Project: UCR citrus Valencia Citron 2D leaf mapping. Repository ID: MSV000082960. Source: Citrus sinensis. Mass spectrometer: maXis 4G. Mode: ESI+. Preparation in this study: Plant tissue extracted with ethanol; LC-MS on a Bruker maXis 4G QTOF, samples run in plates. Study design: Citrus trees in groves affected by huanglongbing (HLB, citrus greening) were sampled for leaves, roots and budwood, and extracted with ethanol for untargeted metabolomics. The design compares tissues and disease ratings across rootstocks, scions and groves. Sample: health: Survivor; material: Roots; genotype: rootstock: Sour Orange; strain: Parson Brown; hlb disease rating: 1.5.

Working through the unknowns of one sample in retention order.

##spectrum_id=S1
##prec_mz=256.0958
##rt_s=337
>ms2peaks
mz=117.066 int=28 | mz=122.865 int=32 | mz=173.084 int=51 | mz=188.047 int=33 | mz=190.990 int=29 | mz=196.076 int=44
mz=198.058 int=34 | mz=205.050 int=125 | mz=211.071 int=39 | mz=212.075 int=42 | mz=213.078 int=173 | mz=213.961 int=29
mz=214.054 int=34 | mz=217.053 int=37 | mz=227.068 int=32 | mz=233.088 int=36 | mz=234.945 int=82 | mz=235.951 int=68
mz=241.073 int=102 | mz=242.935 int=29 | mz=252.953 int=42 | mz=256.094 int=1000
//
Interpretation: Ion formula probably C15H14NO3+.

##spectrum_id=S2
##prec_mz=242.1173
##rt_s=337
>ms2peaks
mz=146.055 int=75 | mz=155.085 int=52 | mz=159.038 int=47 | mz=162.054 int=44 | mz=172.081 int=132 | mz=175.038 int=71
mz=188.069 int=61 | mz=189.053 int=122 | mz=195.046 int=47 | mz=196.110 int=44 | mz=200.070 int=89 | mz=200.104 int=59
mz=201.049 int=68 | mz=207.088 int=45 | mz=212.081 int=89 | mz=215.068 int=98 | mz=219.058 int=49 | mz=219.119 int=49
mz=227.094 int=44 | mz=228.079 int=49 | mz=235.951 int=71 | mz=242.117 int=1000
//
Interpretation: Ion formula probably C15H16NO2+.

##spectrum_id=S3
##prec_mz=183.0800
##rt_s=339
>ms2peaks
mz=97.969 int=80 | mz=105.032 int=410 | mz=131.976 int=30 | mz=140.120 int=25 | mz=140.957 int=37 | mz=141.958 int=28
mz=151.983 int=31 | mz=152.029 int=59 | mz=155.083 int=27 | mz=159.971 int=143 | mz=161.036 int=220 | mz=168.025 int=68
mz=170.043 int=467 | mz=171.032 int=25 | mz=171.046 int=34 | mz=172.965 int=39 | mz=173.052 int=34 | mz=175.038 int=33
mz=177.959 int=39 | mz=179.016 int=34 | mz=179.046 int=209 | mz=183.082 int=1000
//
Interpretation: Composition C13H11O+; not identified further. A better scan would help confirm this.
